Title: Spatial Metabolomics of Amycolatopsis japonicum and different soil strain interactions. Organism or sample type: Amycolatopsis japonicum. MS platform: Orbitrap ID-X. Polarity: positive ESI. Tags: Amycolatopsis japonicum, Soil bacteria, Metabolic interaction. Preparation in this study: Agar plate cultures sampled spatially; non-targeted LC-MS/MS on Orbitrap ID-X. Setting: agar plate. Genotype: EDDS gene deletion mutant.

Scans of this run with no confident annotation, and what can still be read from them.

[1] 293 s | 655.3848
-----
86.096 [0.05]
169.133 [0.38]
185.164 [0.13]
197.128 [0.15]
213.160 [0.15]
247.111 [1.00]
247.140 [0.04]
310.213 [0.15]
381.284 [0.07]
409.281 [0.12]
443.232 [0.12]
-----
Tentative composition C31H55N6O7S+. Confidence 0.73.
Fragment ions: m/z 443.232 C20H35N4O5S+; m/z 409.281 C21H37N4O4+; m/z 310.213 C16H28N3O3+; m/z 213.160 C11H21N2O2+; m/z 197.128 C10H17N2O2+; m/z 185.164 C10H21N2O+; m/z 169.133 C9H17N2O+; m/z 86.096 C5H12N+

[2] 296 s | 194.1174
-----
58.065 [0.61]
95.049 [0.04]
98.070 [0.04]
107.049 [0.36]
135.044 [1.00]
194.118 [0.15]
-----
Tentatively (4-carboxyphenyl)methyl-trimethylazanium, C[N+](C)(C)Cc1ccc(C(=O)O)cc1 (C11H16NO2, [M]+). Confidence 0.57.
Fragment ions: m/z 194.118 C11H16NO2+ precursor; m/z 135.044 C8H7O2+ loss of C3H9N; m/z 107.049 C7H7O+ loss of C4H9NO; m/z 58.065 C3H8N+
Candidates for C11H16NO2 [M]+, with the chance of each: 57% (4-carboxyphenyl)methyl-trimethylazanium, C[N+](C)(C)Cc1ccc(C(=O)O)cc1; 6% (3-carboxyphenyl)methyl-trimethylazanium, C[N+](C)(C)Cc1cccc(C(=O)O)c1; 37% not listed

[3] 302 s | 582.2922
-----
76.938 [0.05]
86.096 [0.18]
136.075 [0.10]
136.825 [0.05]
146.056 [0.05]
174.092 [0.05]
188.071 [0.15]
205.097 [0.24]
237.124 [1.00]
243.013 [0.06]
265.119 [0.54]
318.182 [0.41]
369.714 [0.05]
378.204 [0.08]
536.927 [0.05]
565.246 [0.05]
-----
Tentative composition C30H40N5O7+. Confidence 0.81.
Fragment ions: m/z 265.119 C13H17N2O4+; m/z 237.124 C12H17N2O3+; m/z 205.097 C11H13N2O2+; m/z 188.071 C11H10NO2+; m/z 146.056 C4H8N3O3+; m/z 136.075 C8H10NO+; m/z 86.096 C5H12N+
Candidates for C30H39N5O7 [M+H]+, with the chance of each: 7% CCC(C)C(NC(=O)C(Cc1ccc(O)cc1)NC(=O)C(N)C(C)O)C(=O)NC(Cc1c[nH]c2ccccc12)C(=O)O (in silico); 4% CC(C)CC(NC(=O)C(Cc1ccc(O)cc1)NC(=O)C(N)C(C)O)C(=O)NC(Cc1c[nH]c2ccccc12)C(=O)O (in silico); 89% not listed

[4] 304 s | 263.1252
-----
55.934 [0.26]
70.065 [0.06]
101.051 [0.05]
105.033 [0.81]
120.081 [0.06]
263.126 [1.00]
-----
Low-mass fragments fit 120.081 C8H10N+, 70.065 C4H8N+.

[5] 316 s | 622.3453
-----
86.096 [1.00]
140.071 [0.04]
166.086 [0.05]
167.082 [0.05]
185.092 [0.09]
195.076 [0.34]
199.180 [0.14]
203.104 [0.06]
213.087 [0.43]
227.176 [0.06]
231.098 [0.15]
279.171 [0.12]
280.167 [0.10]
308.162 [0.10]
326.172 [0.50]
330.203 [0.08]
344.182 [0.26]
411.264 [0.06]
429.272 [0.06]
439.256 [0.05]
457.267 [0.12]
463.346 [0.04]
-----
C30H48N5O9+; most likely C30H47N5O9 as [M+H]+. No structure assigned. Confidence 0.72.
Fragment ions: m/z 411.264 C25H35N2O3+; m/z 326.172 C15H24N3O5+; m/z 231.098 C9H15N2O5+; m/z 227.176 C12H23N2O2+; m/z 213.087 C9H13N2O4+; m/z 199.180 C11H23N2O+; m/z 195.076 C9H11N2O3+; m/z 185.092 C8H13N2O3+; m/z 167.082 C8H11N2O2+; m/z 166.086 C9H12NO2+; m/z 140.071 C7H10NO2+; m/z 86.096 C5H12N+
Candidates for C30H47N5O9 [M+H]+, with the chance of each: 8% CCC(C)C(NC(=O)C(NC(=O)C(N)CCC(=O)O)C(C)O)C(=O)NC(C(=O)NC(Cc1ccccc1)C(=O)O)C(C)CC (in silico); 3% CCC(C)C(NC(=O)C(CC(C)C)NC(=O)C(NC(=O)C(N)CCC(=O)O)C(C)O)C(=O)NC(Cc1ccccc1)C(=O)O (in silico); 89% not listed

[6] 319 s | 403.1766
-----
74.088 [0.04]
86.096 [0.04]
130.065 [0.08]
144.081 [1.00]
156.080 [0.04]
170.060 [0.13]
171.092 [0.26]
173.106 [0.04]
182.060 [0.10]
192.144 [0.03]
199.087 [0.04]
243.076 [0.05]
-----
Ranked ion formulas (unconfirmed): C23H23N4O3+ (score 0.68, explains 85%). The first would be C23H22N4O3 as [M+H]+. If C23H23N4O3+: peaks explained: 243.076 C13H11N2O3+, 182.060 C12H8NO+, 171.092 C11H11N2+, 170.060 C11H8NO+, 144.081 C10H10N+, 130.065 C9H8N+, 86.096 C5H12N+.

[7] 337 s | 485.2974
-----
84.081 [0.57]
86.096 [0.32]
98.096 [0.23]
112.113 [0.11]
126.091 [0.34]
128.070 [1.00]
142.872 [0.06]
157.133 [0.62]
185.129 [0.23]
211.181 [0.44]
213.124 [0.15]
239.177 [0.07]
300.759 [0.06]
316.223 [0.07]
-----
Low-mass fragments fit 157.133 C8H17N2O+, 128.070 C6H10NO2+, 126.091 C7H12NO+, 98.096 C6H12N+, 86.096 C5H12N+, 84.081 C5H10N+. Often a marker: 86.096 (leucine or isoleucine immonium), 84.081 (lysine or pipecolate immonium); isomers are possible. Ranked ion formulas (unconfirmed): C23H41N4O7+ (score 0.09, explains 63%).

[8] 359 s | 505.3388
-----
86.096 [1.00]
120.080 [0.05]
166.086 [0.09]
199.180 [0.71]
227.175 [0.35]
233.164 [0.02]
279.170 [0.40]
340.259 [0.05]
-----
[M+H]+ of C27H44N4O5; a weak lead is CC(C)CC(N)C(=O)NC(CC(C)C)C(=O)NC(CC(C)C)C(=O)NC(Cc1ccccc1)C(=O)O or something close to it. Likely class: Polypeptides. Confidence 0.52.
Fragment ions: m/z 340.259 C18H34N3O3+; m/z 279.170 C15H23N2O3+; m/z 227.175 C12H23N2O2+; m/z 199.180 C11H23N2O+; m/z 166.086 C9H12NO2+; m/z 120.080 C8H10N+; m/z 86.096 C5H12N+
Candidates for C27H44N4O5 [M+H]+, with the chance of each: 16% CC(C)CC(N)C(=O)NC(CC(C)C)C(=O)NC(CC(C)C)C(=O)NC(Cc1ccccc1)C(=O)O; 6% CCC(C)C(N)C(=O)NC(C(=O)NC(C(=O)NC(Cc1ccccc1)C(=O)O)C(C)CC)C(C)CC; 78% not listed

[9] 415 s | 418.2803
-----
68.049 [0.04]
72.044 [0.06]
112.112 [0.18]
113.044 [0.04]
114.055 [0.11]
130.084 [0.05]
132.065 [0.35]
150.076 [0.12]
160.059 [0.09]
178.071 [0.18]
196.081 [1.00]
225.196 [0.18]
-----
C21H40NO7+; most likely C21H39NO7 as [M+H]+. No structure assigned. Confidence 0.90.
Fragment ions: m/z 196.081 C6H14NO6+; m/z 178.071 C6H12NO5+; m/z 150.076 C5H12NO4+; m/z 132.065 C5H10NO3+; m/z 114.055 C5H8NO2+; m/z 112.112 C7H14N+; m/z 72.044 C3H6NO+; m/z 68.049 C4H6N+

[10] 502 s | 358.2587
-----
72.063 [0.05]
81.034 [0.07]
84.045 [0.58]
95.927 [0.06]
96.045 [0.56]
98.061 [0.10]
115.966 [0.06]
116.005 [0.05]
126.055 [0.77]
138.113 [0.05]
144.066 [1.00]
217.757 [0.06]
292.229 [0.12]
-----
Composition C19H36NO5+; not identified further. Confidence 1.00.
Fragment ions: m/z 126.055 C6H8NO2+; m/z 98.061 C5H8NO+; m/z 96.045 C5H6NO+; m/z 84.045 C4H6NO+; m/z 81.034 C5H5O+

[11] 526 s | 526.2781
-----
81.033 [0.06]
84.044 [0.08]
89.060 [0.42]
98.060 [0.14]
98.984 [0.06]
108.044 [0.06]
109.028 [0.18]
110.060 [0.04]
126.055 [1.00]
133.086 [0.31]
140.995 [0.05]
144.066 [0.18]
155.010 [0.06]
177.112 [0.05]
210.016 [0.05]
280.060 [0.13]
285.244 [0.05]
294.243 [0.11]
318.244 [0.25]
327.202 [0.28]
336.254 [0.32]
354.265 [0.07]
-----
Low-mass fragments fit 144.066 C6H10NO3+, 133.086 C6H13O3+, 126.055 C6H8NO2+, 109.028 C6H5O2+, 108.044 C6H6NO+, 98.060 C5H8NO+, 89.060 C4H9O2+, 84.044 C4H6NO+, 81.033 C5H5O+. Often a marker: 133.086 (polyethylene glycol unit), 89.060 (polyethylene glycol unit); isomers are possible.

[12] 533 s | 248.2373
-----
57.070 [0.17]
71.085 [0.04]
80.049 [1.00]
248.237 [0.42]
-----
[M]+ of C17H30N; probably 1-dodecylpyridin-1-ium, CCCCCCCCCCCC[n+]1ccccc1 or a near isomer. Likely class: Pyridines and derivatives. Confidence 0.74.
Fragment ions: m/z 248.237 C17H30N+ precursor; m/z 80.049 C5H6N+; m/z 57.070 C4H9+
Candidates for C17H30N [M]+, with the chance of each: 74% 1-dodecylpyridin-1-ium, CCCCCCCCCCCC[n+]1ccccc1; 26% not listed

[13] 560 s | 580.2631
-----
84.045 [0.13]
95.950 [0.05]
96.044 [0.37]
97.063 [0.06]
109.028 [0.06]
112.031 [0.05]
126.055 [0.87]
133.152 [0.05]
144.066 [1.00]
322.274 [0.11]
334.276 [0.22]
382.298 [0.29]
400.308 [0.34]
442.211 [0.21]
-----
Low-mass fragments fit 144.066 C6H10NO3+, 126.055 C6H8NO2+, 109.028 C6H5O2+, 96.044 C5H6NO+, 84.045 C4H6NO+.

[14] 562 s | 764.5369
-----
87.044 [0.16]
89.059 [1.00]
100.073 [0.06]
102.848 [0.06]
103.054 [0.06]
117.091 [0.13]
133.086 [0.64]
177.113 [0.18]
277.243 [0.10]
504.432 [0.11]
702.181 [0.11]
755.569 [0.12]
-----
Tentative composition C36H78NO15+. Likely class: Organooxygen compounds. Confidence 0.65.
Fragment ions: m/z 177.113 C8H17O4+; m/z 133.086 C6H13O3+; m/z 117.091 C6H13O2+; m/z 103.054 C8H7+; m/z 89.059 C4H9O2+; m/z 87.044 C4H7O2+
Candidates for C36H74O15 [M+NH4]+, with the chance of each: 43% CCCCCCCCOCCOCCOCCOCCOCCOCCOCCOCCOCCOCCOCCOCCOCCOCCO; 57% not listed

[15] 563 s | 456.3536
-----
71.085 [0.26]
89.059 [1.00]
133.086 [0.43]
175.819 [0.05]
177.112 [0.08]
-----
C22H50NO8+; most likely C22H46O8 as [M+NH4]+. No structure assigned. Likely class: Organooxygen compounds. Confidence 0.71.
Fragment ions: m/z 177.112 C8H17O4+; m/z 133.086 C6H13O3+; m/z 89.059 C4H9O2+; m/z 71.085 C5H11+
Candidates for C22H46O8 [M+NH4]+, with the chance of each: 37% CCCCCCCCOCCOCCOCCOCCOCCOCCOCCO; 63% not listed

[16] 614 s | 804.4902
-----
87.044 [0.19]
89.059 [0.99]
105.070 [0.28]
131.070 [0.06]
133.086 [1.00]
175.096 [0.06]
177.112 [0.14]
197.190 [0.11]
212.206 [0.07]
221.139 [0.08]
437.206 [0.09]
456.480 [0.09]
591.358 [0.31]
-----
Low-mass fragments fit 133.086 C6H13O3+, 131.070 C6H11O3+, 105.070 C8H9+, 89.059 C4H9O2+, 87.044 C4H7O2+. Often a marker: 133.086 (polyethylene glycol unit), 89.059 (polyethylene glycol unit); isomers are possible.

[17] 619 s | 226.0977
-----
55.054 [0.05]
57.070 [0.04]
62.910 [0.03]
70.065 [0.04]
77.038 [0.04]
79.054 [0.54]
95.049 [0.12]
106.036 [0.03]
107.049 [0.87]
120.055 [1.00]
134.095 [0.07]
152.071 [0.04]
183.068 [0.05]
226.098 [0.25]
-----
[M+H]+ of C13H11N3O, probably Drometrizole, Cc1ccc(O)c(-n2nc3ccccc3n2)c1. Likely class: Azoles. Confidence 0.85.
Fragment ions: m/z 226.098 C13H12N3O+ precursor; m/z 120.055 C6H6N3+; m/z 107.049 C7H7O+; m/z 95.049 C6H7O+; m/z 79.054 C6H7+; m/z 77.038 C6H5+ phenyl; m/z 55.054 C4H7+
Candidates for C13H11N3O [M+H]+, with the chance of each: 85% Drometrizole, Cc1ccc(O)c(-n2nc3ccccc3n2)c1; 4% 3-(benzotriazol-2-yl)-4-methylphenol, Cc1ccc(O)cc1-n1nc2ccccc2n1; 11% not listed

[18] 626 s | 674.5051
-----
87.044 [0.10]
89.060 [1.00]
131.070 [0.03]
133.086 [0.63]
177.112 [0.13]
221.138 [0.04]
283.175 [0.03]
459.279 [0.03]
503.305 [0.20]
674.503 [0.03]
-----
Tentative composition C33H72NO12+. Confidence 0.62.
Fragment ions: m/z 674.503 C33H72NO12+ precursor; m/z 503.305 C22H47O12+; m/z 221.138 C10H21O5+; m/z 177.112 C8H17O4+; m/z 133.086 C6H13O3+; m/z 89.060 C4H9O2+; m/z 87.044 C4H7O2+
Candidates for C33H68O12 [M+NH4]+, with the chance of each: 24% CCCCCCCCCCCOCCOCCOCCOCCOCCOCCOCCOCCOCCOCCOCCO; 76% not listed

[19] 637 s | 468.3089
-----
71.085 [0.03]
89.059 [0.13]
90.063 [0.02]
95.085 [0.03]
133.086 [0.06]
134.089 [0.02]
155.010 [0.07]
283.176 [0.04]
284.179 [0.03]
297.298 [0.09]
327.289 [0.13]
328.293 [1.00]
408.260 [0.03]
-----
Composition C22H47NO7P+; not identified further.

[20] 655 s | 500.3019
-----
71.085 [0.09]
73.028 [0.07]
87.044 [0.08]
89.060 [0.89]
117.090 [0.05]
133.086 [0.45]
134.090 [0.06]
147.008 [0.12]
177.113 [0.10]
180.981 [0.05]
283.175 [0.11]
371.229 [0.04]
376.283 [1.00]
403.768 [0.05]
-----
C24H47NNaO6S+; most likely C24H47NO6S as [M+Na]+. No structure assigned. Likely class: Carboxylic acids and derivatives. Another ion of the same compound would help confirm this. Confidence 0.87.
Fragment ions: m/z 117.090 C6H13O2+; m/z 87.044 C4H7O2+; m/z 73.028 C3H5O2+; m/z 71.085 C5H11+

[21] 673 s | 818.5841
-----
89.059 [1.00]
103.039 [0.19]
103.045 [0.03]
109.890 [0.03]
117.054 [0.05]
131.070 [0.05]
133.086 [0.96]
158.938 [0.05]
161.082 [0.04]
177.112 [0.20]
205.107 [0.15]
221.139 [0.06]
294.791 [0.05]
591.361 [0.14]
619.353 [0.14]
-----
Low-mass fragments fit 133.086 C6H13O3+, 103.039 C4H7O3+, 89.059 C4H9O2+. Often a marker: 133.086 (polyethylene glycol unit), 89.059 (polyethylene glycol unit); isomers are possible.

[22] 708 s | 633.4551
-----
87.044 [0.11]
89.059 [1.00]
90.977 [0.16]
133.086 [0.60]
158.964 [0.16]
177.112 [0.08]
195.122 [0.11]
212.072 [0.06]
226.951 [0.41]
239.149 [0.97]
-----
C32H66NaO10+; most likely C32H66O10 as [M+Na]+. No structure assigned. Likely class: Organooxygen compounds. Another ion of the same compound would help confirm this. Confidence 0.74.
Fragment ions: m/z 239.149 C10H23O6+; m/z 195.122 C8H19O5+; m/z 177.112 C8H17O4+; m/z 133.086 C6H13O3+; m/z 89.059 C4H9O2+; m/z 87.044 C4H7O2+
